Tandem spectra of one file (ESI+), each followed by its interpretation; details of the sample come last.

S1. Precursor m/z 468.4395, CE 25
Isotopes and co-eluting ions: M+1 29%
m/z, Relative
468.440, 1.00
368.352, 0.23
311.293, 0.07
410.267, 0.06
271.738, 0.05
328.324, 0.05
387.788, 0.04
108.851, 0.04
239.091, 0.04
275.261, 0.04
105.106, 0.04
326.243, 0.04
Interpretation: Ion formula probably C29H58NO3+. Observed at 11.9 min.

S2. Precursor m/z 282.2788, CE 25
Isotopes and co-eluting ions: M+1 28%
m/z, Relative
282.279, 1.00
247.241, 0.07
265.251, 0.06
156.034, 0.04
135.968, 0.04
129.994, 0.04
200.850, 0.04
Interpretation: The ion is C18H36NO+. Observed at 11.3 min.

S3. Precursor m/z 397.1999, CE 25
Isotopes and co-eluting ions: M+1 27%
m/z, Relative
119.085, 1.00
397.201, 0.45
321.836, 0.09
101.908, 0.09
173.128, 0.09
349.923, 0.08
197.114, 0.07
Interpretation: Ion formula probably C24H29O5+. This scan alone may not settle the call. Observed at 10.4 min.
Peak assignments: 397.201 precursor; 119.085 C9H11+

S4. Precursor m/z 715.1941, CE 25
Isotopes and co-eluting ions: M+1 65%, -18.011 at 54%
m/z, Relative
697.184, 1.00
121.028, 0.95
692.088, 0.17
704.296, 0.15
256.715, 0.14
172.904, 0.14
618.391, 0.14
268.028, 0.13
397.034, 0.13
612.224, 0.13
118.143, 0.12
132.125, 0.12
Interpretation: Formula candidates: C28H40KN2O17+ 0.67. Top candidate: [M+K]+ of C28H40N2O17. Under C28H40KN2O17+: peaks explained: 697.184 C28H38KN2O16+, 612.224 C28H38NO14+, 397.034 C11H13N2O14+, 268.028 C7H10NO10+, 121.028 C7H5O2+. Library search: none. Observed at 12.4 min.

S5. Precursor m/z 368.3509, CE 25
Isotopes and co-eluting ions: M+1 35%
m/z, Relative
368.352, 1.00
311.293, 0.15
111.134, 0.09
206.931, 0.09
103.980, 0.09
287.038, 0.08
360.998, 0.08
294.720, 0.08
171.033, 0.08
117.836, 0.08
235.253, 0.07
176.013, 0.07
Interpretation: Ion formula probably C23H46NO2+. May be an in-source fragment. Observed at 11.9 min.

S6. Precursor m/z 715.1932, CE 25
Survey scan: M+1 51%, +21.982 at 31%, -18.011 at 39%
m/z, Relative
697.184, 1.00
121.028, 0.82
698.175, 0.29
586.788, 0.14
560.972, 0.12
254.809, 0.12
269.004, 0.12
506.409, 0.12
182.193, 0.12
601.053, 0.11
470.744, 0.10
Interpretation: No formula scored well. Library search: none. Observed at 13.0 min.

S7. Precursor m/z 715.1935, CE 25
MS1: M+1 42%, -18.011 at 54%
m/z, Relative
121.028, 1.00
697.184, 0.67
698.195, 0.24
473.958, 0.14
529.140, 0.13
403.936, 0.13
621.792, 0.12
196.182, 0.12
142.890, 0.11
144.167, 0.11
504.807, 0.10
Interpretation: Formula candidates: C45H31O9+ 0.16. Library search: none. Observed at 12.3 min.

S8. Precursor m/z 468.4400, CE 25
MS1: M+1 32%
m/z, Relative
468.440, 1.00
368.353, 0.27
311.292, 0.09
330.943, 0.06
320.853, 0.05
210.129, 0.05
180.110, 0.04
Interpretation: Ion formula probably C29H58NO3+. Observed at 11.8 min.

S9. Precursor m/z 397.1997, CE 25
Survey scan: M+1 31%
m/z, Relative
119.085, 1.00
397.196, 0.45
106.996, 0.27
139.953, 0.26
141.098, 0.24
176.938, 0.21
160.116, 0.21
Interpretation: Ion formula probably C24H29O5+. This scan alone may not settle the call. Observed at 10.5 min.

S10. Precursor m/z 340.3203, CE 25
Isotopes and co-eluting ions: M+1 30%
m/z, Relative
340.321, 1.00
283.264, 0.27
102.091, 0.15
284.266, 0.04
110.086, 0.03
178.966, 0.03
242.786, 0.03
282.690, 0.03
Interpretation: The ion is C21H42NO2+. This scan alone may not settle the call. Observed at 12.9 min.

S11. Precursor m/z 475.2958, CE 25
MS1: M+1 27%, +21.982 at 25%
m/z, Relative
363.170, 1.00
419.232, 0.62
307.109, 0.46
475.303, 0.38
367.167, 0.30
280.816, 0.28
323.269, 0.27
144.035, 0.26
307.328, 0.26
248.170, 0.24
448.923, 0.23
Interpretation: Ion formula probably C28H44O4P+. Observed at 10.3 min.
Peak assignments: 419.232 C24H36O4P+ (loss of C4H8); 363.170 C20H28O4P+; 307.109 C16H20O4P+
Possible structures for C28H43O4P [M+H]+ (probability): CC(C)(C)CC(C)(C)c1ccc(OP(=O)(O)Oc2ccc(C(C)(C)CC(C)(C)C)cc2)cc1: 0.27; bis(2,4-ditert-butylphenyl) hydrogen phosphate, CC(C)(C)c1ccc(OP(=O)(O)Oc2ccc(C(C)(C)C)cc2C(C)(C)C)c(C(C)(C)C)c1: 0.08; something else: 0.65

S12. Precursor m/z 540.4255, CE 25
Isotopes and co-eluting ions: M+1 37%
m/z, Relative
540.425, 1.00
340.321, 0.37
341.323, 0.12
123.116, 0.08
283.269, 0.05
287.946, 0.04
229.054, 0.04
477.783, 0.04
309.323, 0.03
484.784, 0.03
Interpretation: Ion formula probably C31H58NO6+. This scan alone may not settle the call. Observed at 12.9 min.

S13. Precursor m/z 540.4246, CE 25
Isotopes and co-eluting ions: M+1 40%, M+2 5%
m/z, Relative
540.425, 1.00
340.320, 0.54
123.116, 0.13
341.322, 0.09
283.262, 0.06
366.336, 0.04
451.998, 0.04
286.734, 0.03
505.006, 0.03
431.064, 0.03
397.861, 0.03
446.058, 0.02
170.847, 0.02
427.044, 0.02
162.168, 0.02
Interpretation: C31H58NO6+; most likely C31H57NO6 as [M+H]+. No structure assigned. Class: Fatty Acyls. Observed at 12.9 min.
Peak assignments: 540.425 precursor; 366.336 C23H44NO2+; 340.320 C21H42NO2+; 283.262 C18H35O2+; 123.116 C9H15+
Possible structures for C31H57NO6 [M+H]+ (probability): CCCCCCCCCCCCCCCC(=O)OCCN1C(C)(C)CC(OC(=O)CCC(=O)O)CC1(C)C (in silico): 0.23; something else: 0.77

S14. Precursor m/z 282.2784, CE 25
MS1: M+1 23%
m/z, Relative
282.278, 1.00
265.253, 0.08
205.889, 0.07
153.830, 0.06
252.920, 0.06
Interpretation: The ion is C18H36NO+. This scan alone may not settle the call. Observed at 11.4 min.

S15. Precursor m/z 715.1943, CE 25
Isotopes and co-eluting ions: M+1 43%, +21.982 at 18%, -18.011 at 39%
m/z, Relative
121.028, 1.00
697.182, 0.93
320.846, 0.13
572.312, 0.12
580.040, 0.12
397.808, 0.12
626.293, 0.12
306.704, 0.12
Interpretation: Losses from the precursor: H2O to 697.182. Formula candidates: C45H31O9+ 0.45. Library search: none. Observed at 12.1 min.

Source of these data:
Species: Hevea spruceana
Instrument: Thermo LTQ XL
Study design: Latex lipidomes of six Hevea species and varieties were compared to find lipid differences that may underlie latex properties. H. brasiliensis was compared with related Hevea species, using three biological replicates per sample.
Method: positive mode, reversed phase C18
Material: latex
This injection: chromatography: Reversed phase; CERI L-column3 C18 Metal-Free column (100 x 2mm, 2µm); species: H. spruceana; sample source: Latex
Data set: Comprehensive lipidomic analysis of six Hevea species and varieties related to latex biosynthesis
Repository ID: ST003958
